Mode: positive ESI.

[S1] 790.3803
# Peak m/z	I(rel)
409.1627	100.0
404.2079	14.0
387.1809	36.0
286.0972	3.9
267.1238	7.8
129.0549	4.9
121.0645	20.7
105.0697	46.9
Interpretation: Ion C44H56NO12+, likely [2M+NH4]+ of C22H26O6; structure open. This ion alone may not settle the call. Estimated probability 0.77. It comes off at 9.2 min.
Assigned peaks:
- 105.0697 C8H9+
- 121.0645 C8H9O+
- 129.0549 C6H9O3+
- 267.1238 C14H19O5+
- 387.1809 C22H27O6+
- 404.2079 C22H30NO6+

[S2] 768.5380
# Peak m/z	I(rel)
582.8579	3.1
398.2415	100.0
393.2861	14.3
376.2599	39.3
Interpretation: Tentative composition C42H70N7O6+. This ion alone may not settle the call. Estimated probability 0.69. It comes off at 9.5 min.

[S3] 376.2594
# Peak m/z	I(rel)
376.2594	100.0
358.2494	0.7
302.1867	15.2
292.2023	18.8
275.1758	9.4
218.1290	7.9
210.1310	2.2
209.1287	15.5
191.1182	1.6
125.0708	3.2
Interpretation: [M+H]+ of C21H33N3O3; best candidate, uncertain: CC(C)(C)C(=O)Nc1cc(NC(=O)C(C)(C)C)cc(NC(=O)C(C)(C)C)c1. Class: Benzene and substituted derivatives. Estimated probability 0.69. It comes off at 9.5 min.
Ranked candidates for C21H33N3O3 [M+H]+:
- CC(C)(C)C(=O)Nc1cc(NC(=O)C(C)(C)C)cc(NC(=O)C(C)(C)C)c1, p=0.69
- not listed, p=0.31
Assigned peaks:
- 125.0708 C6H9N2O+
- 191.1182 C11H15N2O+
- 209.1287 C11H17N2O2+
- 218.1290 C12H16N3O+
- 275.1758 C16H23N2O2+
- 292.2023 C16H26N3O2+ (loss of C5H8O)
- 302.1867 C17H24N3O2+ (loss of C4H10O)
- 376.2594 C21H34N3O3+ precursor

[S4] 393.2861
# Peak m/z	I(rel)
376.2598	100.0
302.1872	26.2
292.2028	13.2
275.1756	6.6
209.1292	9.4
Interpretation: [M+NH4]+ of C21H33N3O3; best candidate, uncertain: CC(C)(C)C(=O)Nc1cc(NC(=O)C(C)(C)C)cc(NC(=O)C(C)(C)C)c1. Class: Benzene and substituted derivatives. Estimated probability 0.65. It comes off at 9.6 min.
Ranked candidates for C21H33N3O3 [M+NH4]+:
- CC(C)(C)C(=O)Nc1cc(NC(=O)C(C)(C)C)cc(NC(=O)C(C)(C)C)c1, p=0.65
- N-[3,5-bis(2-methylbutanoylamino)phenyl]-2-methylbutanamide, CCC(C)C(=O)Nc1cc(NC(=O)C(C)CC)cc(NC(=O)C(C)CC)c1, p=0.05
- not listed, p=0.30
Assigned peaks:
- 209.1292 C11H17N2O2+
- 275.1756 C16H23N2O2+
- 292.2028 C16H26N3O2+
- 376.2598 C21H34N3O3+ (loss of NH3)

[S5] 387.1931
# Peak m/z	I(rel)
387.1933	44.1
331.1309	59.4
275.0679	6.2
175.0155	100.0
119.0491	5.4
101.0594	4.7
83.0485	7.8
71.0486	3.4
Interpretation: Tentative composition C21H27N2O5+. Estimated probability 0.75. It comes off at 10.0 min.
Assigned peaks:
- 83.0485 C5H7O+
- 101.0594 C5H9O2+
- 119.0491 C8H7O+
- 275.0679 C13H11N2O5+
- 331.1309 C17H19N2O5+ (loss of C4H8)
- 387.1933 C21H27N2O5+ precursor

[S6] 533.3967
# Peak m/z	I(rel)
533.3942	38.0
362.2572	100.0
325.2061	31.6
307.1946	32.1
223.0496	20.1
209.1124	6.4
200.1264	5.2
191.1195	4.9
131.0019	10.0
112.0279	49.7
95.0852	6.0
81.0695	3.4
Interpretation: Tentative formulas, best first: C28H57N2O5S+ 0.14. It comes off at 14.2 min.

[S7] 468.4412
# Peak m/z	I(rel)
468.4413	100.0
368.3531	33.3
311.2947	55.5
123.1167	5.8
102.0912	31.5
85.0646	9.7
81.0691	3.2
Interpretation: Likely CCCCCCCCCCCCCCCCCC(=O)OCCN1C(C)(C)CC(O)CC1(C)C or a close isomer (C29H57NO3, [M+H]+). Estimated probability 0.71. It comes off at 15.0 min.
Ranked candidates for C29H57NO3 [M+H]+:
- CCCCCCCCCCCCCCCCCC(=O)OCCN1C(C)(C)CC(O)CC1(C)C, p=0.71
- not listed, p=0.29
Assigned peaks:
- 81.0691 C6H9+
- 85.0646 C5H9O+
- 102.0912 C5H12NO+
- 123.1167 C9H15+
- 311.2947 C20H39O2+
- 368.3531 C23H46NO2+
- 468.4413 C29H58NO3+ precursor

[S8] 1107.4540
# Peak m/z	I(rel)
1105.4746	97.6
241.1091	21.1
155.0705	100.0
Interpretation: [M+Na]+ of C52H76O24; best candidate, uncertain: plicamycin, COC(C(=O)C(O)C(C)O)C1Cc2cc3cc(OC4CC(OC5CC(O)C(O)C(C)O5)C(O)C(C)O4)c(C)c(O)c3c(O)c2C(=O)C1OC1CC(OC2CC(OC3CC(C)(O)C(O)C(C)O3)C(O)C(C)O2)C(O)C(C)O1. Estimated probability 0.58. It comes off at 15.7 min.
Ranked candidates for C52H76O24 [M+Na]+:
- plicamycin, COC(C(=O)C(O)C(C)O)C1Cc2cc3cc(OC4CC(OC5CC(O)C(O)C(C)O5)C(O)C(C)O4)c(C)c(O)c3c(O)c2C(=O)C1OC1CC(OC2CC(OC3CC(C)(O)C(O)C(C)O3)C(O)C(C)O2)C(O)C(C)O1, p=0.58
- not listed, p=0.42
Assigned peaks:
- 155.0705 C8H11O3+
- 241.1091 C12H17O5+

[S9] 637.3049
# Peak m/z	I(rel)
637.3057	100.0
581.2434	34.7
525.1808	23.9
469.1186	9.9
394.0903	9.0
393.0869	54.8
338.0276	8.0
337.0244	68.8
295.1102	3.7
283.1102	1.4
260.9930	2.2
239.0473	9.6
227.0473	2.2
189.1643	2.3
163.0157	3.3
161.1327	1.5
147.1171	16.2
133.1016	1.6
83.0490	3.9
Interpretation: Tentative composition C33H51O8P2+. Estimated probability 0.58. It comes off at 15.8 min.
Assigned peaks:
- 83.0490 C5H7O+
- 147.1171 C11H15+
- 163.0157 C5H8O4P+
- 393.0869 C15H23O8P2+
- 469.1186 C21H27O8P2+
- 525.1808 C25H35O8P2+
- 581.2434 C29H43O8P2+ (loss of C4H8)
- 637.3057 C33H51O8P2+ precursor

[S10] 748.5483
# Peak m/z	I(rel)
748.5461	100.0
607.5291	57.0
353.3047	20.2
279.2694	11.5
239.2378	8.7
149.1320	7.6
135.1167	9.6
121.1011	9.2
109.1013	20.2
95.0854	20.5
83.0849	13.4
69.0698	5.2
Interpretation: Tentative composition C40H79NO9P+. Estimated probability 0.52. It comes off at 17.8 min.
Assigned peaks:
- 69.0698 C5H9+
- 83.0849 C6H11+
- 95.0854 C7H11+
- 109.1013 C8H13+
- 121.1011 C9H13+
- 135.1167 C10H15+
- 149.1320 C11H17+
- 239.2378 C16H31O+
- 279.2694 C19H35O+
- 353.3047 C22H41O3+
- 607.5291 C38H71O5+
- 748.5461 C40H79NO9P+ precursor

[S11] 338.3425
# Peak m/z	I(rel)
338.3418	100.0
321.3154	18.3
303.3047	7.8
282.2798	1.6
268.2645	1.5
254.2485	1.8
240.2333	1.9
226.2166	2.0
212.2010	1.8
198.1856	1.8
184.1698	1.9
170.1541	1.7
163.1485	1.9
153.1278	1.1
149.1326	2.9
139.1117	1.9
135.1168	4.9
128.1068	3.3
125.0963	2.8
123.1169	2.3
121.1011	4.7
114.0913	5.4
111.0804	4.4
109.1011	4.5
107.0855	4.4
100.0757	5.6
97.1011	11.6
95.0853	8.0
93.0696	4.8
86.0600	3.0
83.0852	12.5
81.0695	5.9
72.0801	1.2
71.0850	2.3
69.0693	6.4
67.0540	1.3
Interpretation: Ion C22H44NO+, likely [M+H]+ of C22H43NO; structure open. Class: Fatty Acyls. Estimated probability 0.95. It comes off at 17.9 min.
Assigned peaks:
- 67.0540 C5H7+
- 69.0693 C5H9+
- 71.0850 C5H11+
- 72.0801 C4H10N+
- 81.0695 C6H9+
- 83.0852 C6H11+
- 86.0600 C4H8NO+
- 93.0696 C7H9+
- 95.0853 C7H11+
- 97.1011 C7H13+
- 100.0757 C5H10NO+
- 107.0855 C8H11+
- 109.1011 C8H13+
- 111.0804 C7H11O+
- 114.0913 C6H12NO+
- 121.1011 C9H13+
- 123.1169 C9H15+
- 125.0963 C8H13O+
- 128.1068 C7H14NO+
- 135.1168 C10H15+
- 139.1117 C9H15O+
- 149.1326 C11H17+
- 153.1278 C10H17O+
- 163.1485 C12H19+
- 170.1541 C10H20NO+
- 184.1698 C11H22NO+
- 198.1856 C12H24NO+
- 212.2010 C13H26NO+
- 226.2166 C14H28NO+
- 240.2333 C15H30NO+ (loss of C7H14)
- 254.2485 C16H32NO+ (loss of C6H12)
- 268.2645 C17H34NO+ (loss of C5H10)
- 282.2798 C18H36NO+ (loss of C4H8)
- 303.3047 C22H39+ (loss of H2O + NH3)
- 321.3154 C22H41O+ (loss of NH3)
- 338.3418 C22H44NO+ precursor

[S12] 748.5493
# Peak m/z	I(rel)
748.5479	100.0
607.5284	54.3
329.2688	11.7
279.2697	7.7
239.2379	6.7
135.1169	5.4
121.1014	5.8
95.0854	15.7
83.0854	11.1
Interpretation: Tentative composition C40H79NO9P+. Estimated probability 0.52. It comes off at 18.2 min.
Assigned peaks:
- 83.0854 C6H11+
- 95.0854 C7H11+
- 121.1014 C9H13+
- 135.1169 C10H15+
- 239.2379 C16H31O+
- 279.2697 C19H35O+
- 329.2688 C19H37O4+
- 607.5284 C38H71O5+
- 748.5479 C40H79NO9P+ precursor

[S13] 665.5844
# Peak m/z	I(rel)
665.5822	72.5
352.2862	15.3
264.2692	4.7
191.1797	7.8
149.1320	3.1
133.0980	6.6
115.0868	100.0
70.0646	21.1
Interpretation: Tentatively CCCCCCCCCC=CCCCCCCCCCC(=O)OC(CCCCCC)CCCCCCC(=O)NC(CCCN)C(=O)O or a related isomer (C40H76N2O5, [M+H]+). Class: Carboxylic acids and derivatives. Estimated probability 0.53. It comes off at 19.2 min.
Assigned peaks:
- 70.0646 C4H8N+
- 115.0868 C5H11N2O+
- 133.0980 C5H13N2O2+
- 191.1797 C14H23+
- 264.2692 C18H34N+
- 352.2862 C21H38NO3+
- 665.5822 C40H77N2O5+ precursor

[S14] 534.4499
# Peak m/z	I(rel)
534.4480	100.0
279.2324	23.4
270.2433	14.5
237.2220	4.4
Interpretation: Tentative composition C31H61NNaO4+. This ion alone may not settle the call. Estimated probability 0.89. It comes off at 19.6 min.
Assigned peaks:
- 270.2433 C16H32NO2+
- 534.4480 C31H61NNaO4+ precursor

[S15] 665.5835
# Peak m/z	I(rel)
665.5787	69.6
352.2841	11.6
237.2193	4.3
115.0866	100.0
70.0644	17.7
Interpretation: Ion C40H77N2O5+, likely [M+H]+ of C40H76N2O5; structure open. Estimated probability 0.80. It comes off at 19.8 min.
Ranked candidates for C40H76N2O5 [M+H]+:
- CCCCCCCCCC=CCCCCCCCC(=O)OC(CCCCCCCC)CCCCCCC(=O)NC(CCCN)C(=O)O, p=0.11
- CCCCCCCCCCCCCC(CC(=O)NC(CCCN)C(=O)O)OC(=O)CCCCCCCCCC1CC1CCCCCC, p=0.10
- CCCCCCC=CCCCCCCCC(=O)OC(CCCCCCCCCC)CCCCCCCC(=O)NC(CCCN)C(=O)O, p=0.08
- CCCCCCCCC=CCCCC(CCCCCCCC(=O)NC(CCCN)C(=O)O)OC(=O)CCCCCCCCCCCC, p=0.03
- not listed, p=0.68
Assigned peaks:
- 70.0644 C4H8N+
- 115.0866 C5H11N2O+
- 237.2193 C16H29O+
- 352.2841 C21H38NO3+
- 665.5787 C40H77N2O5+ precursor

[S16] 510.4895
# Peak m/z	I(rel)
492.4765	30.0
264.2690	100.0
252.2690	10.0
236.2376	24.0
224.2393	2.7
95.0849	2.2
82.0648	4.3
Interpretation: Tentatively the lipid Cer 32:1;O2 (C32H63NO3, [M+H]+). Estimated probability 0.56. It comes off at 20.0 min.
Assigned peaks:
- 82.0648 C5H8N+
- 236.2376 C16H30N+
- 252.2690 C17H34N+
- 264.2690 C18H34N+
- 492.4765 C32H62NO2+ (loss of H2O)

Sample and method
Species: Burkholderia cenocepacia
Instrument: impact II
Preparation in this study: Cultures extracted by ethyl acetate liquid-liquid or C18 SPE; dried extracts in 80% MeOH; Kinetex C18 UHPLC, water/MeCN with formic acid, Bruker Impact II Qq-TOF, positive ESI, data-dependent MS/MS.
Study design: Three clinical Burkholderia cenocepacia strains were grown in synthetic cystic fibrosis sputum medium (SCFM2) and LB, with or without trimethoprim, and harvested at 24 and 48 h. The study compares secondary metabolite production across medium, antibiotic and strain.
Time: 48 h
Medium: SCFM2
Extract: ethyl acetate liquid-liquid
Strain: J2315
Treatment: vehicle (DMSO)
Title: Burkholderia trimethoprim SCFM2vsLB
